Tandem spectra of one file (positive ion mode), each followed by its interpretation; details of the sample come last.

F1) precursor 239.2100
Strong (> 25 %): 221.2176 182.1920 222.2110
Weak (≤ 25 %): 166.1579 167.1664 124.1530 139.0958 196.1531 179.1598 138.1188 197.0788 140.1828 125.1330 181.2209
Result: The ion is C14H27N2O+. A better scan would help confirm this. Some main peaks are unassigned, so the spectrum may be mixed. Observed at 83.4 min.

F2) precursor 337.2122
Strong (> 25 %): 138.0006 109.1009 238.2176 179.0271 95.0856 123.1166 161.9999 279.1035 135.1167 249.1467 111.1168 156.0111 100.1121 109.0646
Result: By mass alone: 135.1167 C10H15+, 123.1166 C9H15+, 111.1168 C8H15+, 109.1009 C8H13+, 100.1121 C6H14N+, 95.0856 C7H11+. No confident formula. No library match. Observed at 82.2 min.

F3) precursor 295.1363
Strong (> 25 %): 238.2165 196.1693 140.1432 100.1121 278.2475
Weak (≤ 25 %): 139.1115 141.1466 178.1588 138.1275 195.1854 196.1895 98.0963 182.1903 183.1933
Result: By mass alone: 100.1121 C6H14N+, 98.0963 C6H12N+. No confident formula. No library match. Observed at 82.8 min.

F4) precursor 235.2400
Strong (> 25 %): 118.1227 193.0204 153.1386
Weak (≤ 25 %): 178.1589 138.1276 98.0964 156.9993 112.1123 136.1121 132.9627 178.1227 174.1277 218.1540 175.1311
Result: Possibly a dimer of the ion at 118.1227. By mass alone: 118.1227 C6H16NO+. No confident formula. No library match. Observed at 81.6 min.

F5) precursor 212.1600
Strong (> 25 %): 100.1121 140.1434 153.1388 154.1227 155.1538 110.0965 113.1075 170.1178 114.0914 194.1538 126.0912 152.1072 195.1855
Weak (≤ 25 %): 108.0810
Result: No confident formula. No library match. Observed at 82.8 min.

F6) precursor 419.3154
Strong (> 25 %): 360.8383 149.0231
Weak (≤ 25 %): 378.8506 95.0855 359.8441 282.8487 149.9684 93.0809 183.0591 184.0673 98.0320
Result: Ion formula probably C26H43O4+. A better scan would help confirm this. Some main peaks are unassigned, so the spectrum may be mixed. Observed at 82.6 min.

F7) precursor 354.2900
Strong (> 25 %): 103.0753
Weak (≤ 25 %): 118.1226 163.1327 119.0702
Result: By mass alone: 119.0702 C5H11O3+, 118.1226 C6H16NO+. No confident formula. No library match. Observed at 82.2 min.

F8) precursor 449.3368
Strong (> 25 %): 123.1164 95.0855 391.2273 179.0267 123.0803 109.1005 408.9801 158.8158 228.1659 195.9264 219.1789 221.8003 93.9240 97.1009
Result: Ion formula probably C26H45N2O4+. Observed at 82.0 min.

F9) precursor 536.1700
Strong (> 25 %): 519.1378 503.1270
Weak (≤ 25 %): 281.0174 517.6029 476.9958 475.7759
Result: Reads as siloxane background ion. A better scan would help confirm this. Observed at 82.2 min.

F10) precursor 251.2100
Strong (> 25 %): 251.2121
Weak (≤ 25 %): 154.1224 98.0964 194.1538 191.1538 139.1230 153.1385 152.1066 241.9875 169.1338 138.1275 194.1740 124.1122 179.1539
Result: Ranked ion formulas (unconfirmed): C15H27N2O+ (81% of fragment height). If right, neutral C15H26N2O, [M+H]+. If C15H27N2O+: fragment formulas: 194.1538 C12H20NO+, 191.1538 C12H19N2+, 179.1539 C11H19N2+, 169.1338 C9H17N2O+, 154.1224 C9H16NO+, 153.1385 C9H17N2+, 152.1066 C9H14NO+, 139.1230 C8H15N2+, 138.1275 C9H16N+, 124.1122 C8H14N+, 98.0964 C6H12N+. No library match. Observed at 83.4 min.

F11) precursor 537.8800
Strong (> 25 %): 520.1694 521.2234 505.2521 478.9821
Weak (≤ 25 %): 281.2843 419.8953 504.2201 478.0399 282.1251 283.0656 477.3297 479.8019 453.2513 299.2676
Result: Reads as inorganic or metal-containing ion. A better scan would help confirm this. Observed at 82.4 min.

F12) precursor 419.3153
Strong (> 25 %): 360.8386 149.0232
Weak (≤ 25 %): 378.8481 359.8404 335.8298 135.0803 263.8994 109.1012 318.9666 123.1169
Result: Ion formula probably C26H43O4+. A better scan would help confirm this. Some main peaks are unassigned, so the spectrum may be mixed. Observed at 81.6 min.

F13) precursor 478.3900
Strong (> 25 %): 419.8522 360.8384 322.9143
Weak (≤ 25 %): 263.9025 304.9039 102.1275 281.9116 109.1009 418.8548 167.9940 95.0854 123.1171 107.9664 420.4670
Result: By mass alone: 109.1009 C8H13+, 102.1275 C6H16N+. No confident formula. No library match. Observed at 81.7 min.

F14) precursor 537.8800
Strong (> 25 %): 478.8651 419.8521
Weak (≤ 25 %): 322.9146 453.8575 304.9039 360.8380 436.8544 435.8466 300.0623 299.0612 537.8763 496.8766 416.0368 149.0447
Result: Reads as inorganic or metal-containing ion. Observed at 83.4 min.

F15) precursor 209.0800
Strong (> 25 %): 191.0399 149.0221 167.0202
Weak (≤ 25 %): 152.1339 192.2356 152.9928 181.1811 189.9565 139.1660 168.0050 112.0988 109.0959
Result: Ion formula probably C11H13O4+. A better scan would help confirm this. Some main peaks are unassigned, so the spectrum may be mixed. Observed at 82.5 min.

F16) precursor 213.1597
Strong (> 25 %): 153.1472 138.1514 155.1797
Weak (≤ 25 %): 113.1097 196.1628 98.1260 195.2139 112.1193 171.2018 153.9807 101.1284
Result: The ion is C11H21N2O2+. A better scan would help confirm this. Some main peaks are unassigned, so the spectrum may be mixed. Observed at 82.6 min.

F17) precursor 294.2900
Strong (> 25 %): 294.2909 [C18H36N3+ (precursor)] 140.1432 [C9H18N+] 195.1853 [C12H23N2+] 182.1901 [C12H24N+]
Weak (≤ 25 %): 237.2318 [C15H29N2+] 180.1744 [C12H22N+] 197.2009 [C12H25N2+] 155.1544 [C9H19N2+] 167.1304 100.1120 139.1307 165.1466 124.1121 99.0914
Result: Ion C18H36N3+, likely [M+H]+ of C18H35N3; structure open. Observed at 82.8 min.

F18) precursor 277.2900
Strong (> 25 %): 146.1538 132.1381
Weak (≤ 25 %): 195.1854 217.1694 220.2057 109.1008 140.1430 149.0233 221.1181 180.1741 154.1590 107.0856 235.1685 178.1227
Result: No confident formula. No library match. Observed at 82.5 min.

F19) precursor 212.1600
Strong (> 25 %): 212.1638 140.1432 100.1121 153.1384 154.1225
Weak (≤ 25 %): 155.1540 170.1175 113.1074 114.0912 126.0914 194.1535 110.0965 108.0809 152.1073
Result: No confident formula. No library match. Observed at 81.7 min.

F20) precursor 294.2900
Strong (> 25 %): 180.1495 [C10H18N3+] 195.1570 237.2186
Weak (≤ 25 %): 197.2155 222.2187 277.1104 276.1702 180.8560 234.2674 236.1902 208.2462 155.1922 252.2097 238.2119
Result: Ion C18H36N3+, likely [M+H]+ of C18H35N3; structure open. A better scan would help confirm this. Observed at 81.8 min.

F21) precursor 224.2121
Strong (> 25 %): 164.1434 [C11H18N+] 167.1541 [C10H19N2+] 182.1539 125.1074 [C7H13N2+]
Weak (≤ 25 %): 164.1068 207.1852 [C13H23N2+] 98.0964 [C6H12N+] 181.1697 [C11H21N2+] 124.1121 [C8H14N+] 110.0963 [C7H12N+] 152.1433 [C10H18N+] 100.1121 [C6H14N+] 112.1120 [C7H14N+] 153.1379 [C9H17N2+]
Result: Ion C13H26N3+, likely [M+H]+ of C13H25N3; structure open. Observed at 83.1 min.
Ranked candidates for C13H25N3 [M+H]+: CC(C)C1N2CC3(C)CN1CC(C)(C2)C3N (11%) | not listed (89%)

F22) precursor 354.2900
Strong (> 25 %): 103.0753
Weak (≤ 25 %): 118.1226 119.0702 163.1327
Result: By mass alone: 119.0702 C5H11O3+, 118.1226 C6H16NO+. No confident formula. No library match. Observed at 83.2 min.

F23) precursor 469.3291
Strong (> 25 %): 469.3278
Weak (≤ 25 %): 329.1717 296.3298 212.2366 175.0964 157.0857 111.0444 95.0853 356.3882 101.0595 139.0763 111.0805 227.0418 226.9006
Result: By mass alone: 139.0763 C8H11O2+, 111.0444 C6H7O2+, 95.0853 C7H11+. No confident formula. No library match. Observed at 82.7 min.

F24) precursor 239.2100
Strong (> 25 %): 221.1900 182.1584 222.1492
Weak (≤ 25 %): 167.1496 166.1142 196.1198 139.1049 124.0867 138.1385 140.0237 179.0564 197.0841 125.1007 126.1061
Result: The ion is C14H27N2O+. A better scan would help confirm this. Some main peaks are unassigned, so the spectrum may be mixed. Observed at 82.3 min.

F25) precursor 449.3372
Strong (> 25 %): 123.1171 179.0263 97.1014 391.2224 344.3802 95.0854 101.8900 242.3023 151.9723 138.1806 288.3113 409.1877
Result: Ion formula probably C26H45N2O4+. A better scan would help confirm this. Observed at 83.0 min.

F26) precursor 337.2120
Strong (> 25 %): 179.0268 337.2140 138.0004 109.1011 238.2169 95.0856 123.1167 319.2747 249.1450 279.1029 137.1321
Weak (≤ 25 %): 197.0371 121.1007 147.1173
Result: By mass alone: 147.1173 C11H15+, 137.1321 C10H17+, 123.1167 C9H15+, 121.1007 C9H13+, 109.1011 C8H13+, 95.0856 C7H11+. No confident formula. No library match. Observed at 83.2 min.

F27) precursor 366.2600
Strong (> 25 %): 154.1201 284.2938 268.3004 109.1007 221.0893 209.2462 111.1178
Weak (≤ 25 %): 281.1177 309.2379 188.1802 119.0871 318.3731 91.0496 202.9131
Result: By mass alone: 111.1178 C8H15+, 109.1007 C8H13+. No confident formula. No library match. Observed at 82.2 min.

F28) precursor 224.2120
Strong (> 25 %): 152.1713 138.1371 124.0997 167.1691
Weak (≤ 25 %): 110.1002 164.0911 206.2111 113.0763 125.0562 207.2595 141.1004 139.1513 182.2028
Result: The ion is C13H26N3+. A better scan would help confirm this. Some main peaks are unassigned, so the spectrum may be mixed. Observed at 82.1 min.

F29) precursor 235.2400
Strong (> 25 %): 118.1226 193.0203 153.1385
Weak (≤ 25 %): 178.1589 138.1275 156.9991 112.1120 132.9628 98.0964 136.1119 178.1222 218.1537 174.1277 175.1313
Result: Possibly a dimer of the ion at 118.1226. By mass alone: 118.1226 C6H16NO+. No confident formula. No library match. Observed at 82.7 min.

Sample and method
Sample origin: Homo sapiens
Acquired on: LTQ Orbitrap Velos
Time: 36 h
Treatment: mock infection
Method: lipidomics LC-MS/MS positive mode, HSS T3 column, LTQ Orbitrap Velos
Material: primary human airway epithelial cells
Project: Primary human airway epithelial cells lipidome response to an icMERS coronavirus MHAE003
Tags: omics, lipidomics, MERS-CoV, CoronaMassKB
